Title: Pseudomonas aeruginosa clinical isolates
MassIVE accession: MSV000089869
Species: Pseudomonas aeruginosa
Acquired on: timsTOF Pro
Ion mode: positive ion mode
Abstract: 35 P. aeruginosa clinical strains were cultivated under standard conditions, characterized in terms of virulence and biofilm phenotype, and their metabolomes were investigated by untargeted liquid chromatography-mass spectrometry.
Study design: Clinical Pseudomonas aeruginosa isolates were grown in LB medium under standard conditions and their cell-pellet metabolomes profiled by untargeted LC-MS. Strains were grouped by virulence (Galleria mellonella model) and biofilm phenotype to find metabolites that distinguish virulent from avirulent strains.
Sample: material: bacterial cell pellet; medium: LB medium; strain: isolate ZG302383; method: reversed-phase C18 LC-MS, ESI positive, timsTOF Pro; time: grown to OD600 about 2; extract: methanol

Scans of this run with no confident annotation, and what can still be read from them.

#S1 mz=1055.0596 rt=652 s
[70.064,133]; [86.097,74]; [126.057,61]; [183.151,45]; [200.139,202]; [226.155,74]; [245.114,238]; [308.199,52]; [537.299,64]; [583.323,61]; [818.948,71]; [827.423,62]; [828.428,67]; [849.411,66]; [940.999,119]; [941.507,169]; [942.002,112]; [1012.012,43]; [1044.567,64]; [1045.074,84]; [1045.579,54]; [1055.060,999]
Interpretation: Low-mass fragments fit 86.097 C5H12N+. Possible markers: 86.097 (leucine or isoleucine immonium).

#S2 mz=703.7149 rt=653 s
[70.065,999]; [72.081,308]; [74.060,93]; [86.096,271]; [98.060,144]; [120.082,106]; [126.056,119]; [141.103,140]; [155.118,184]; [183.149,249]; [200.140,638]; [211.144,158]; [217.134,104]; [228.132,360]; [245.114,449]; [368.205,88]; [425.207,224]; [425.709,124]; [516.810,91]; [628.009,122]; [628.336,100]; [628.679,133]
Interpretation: Low-mass fragments fit 141.103 C7H13N2O+, 126.056 C6H8NO2+, 120.082 C8H10N+, 86.096 C5H12N+, 74.060 C3H8NO+, 72.081 C4H10N+, 70.065 C4H8N+. Possible markers: 86.096 (leucine or isoleucine immonium), 70.065 (proline immonium).

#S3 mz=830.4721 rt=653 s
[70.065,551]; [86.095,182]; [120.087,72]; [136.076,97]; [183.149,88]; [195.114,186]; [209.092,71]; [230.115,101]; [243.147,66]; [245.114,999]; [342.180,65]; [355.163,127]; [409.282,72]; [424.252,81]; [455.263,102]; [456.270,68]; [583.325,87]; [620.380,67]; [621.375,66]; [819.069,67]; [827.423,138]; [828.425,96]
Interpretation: Low-mass fragments fit 70.065 C4H8N+. Possible markers: 70.065 (proline immonium).

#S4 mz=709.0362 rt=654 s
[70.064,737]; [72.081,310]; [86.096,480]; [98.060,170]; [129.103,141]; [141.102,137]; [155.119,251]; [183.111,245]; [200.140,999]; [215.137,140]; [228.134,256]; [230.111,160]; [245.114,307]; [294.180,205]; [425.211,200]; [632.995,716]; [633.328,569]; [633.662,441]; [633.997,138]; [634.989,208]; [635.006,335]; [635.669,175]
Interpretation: Low-mass fragments fit 155.119 C8H15N2O+, 86.096 C5H12N+, 72.081 C4H10N+. Possible markers: 86.096 (leucine or isoleucine immonium).

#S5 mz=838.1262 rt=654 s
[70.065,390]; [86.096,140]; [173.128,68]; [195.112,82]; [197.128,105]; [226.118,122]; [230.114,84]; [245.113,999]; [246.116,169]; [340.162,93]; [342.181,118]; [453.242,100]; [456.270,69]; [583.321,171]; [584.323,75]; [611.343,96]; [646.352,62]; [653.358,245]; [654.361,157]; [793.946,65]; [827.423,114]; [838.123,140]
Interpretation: Tentative composition C24H39N7O18P3S+. This scan alone may not settle the call. Estimated probability 0.78.

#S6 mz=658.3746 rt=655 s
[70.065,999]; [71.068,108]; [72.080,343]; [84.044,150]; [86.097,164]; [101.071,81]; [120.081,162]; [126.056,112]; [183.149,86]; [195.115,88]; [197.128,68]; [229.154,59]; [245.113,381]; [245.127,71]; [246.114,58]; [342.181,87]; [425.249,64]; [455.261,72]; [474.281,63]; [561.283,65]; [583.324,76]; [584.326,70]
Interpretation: Low-mass fragments fit 126.056 C6H8NO2+, 120.081 C8H10N+, 101.071 C4H9N2O+, 86.097 C5H12N+, 84.044 C4H6NO+, 70.065 C4H8N+. Possible markers: 120.081 (phenylalanine immonium), 86.097 (leucine or isoleucine immonium), 84.044 (glutamate or glutamine fragment).

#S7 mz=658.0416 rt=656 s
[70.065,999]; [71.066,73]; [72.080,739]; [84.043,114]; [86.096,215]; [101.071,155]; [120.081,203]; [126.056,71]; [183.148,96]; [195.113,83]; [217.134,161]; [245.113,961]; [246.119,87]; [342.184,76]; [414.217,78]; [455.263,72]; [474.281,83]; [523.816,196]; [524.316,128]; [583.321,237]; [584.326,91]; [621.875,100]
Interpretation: Low-mass fragments fit 120.081 C8H10N+, 101.071 C4H9N2O+, 86.096 C5H12N+, 72.080 C4H10N+, 70.065 C4H8N+. Possible markers: 120.081 (phenylalanine immonium), 86.096 (leucine or isoleucine immonium), 70.065 (proline immonium).

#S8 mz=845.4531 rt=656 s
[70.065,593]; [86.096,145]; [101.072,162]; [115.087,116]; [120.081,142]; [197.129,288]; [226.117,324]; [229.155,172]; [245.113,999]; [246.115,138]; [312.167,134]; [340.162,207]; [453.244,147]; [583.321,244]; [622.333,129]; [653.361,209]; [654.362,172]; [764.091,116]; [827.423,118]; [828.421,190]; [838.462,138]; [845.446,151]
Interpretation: Low-mass fragments fit 120.081 C8H10N+, 115.087 C5H11N2O+, 101.072 C4H9N2O+, 86.096 C5H12N+, 70.065 C4H8N+. Possible markers: 70.065 (proline immonium).
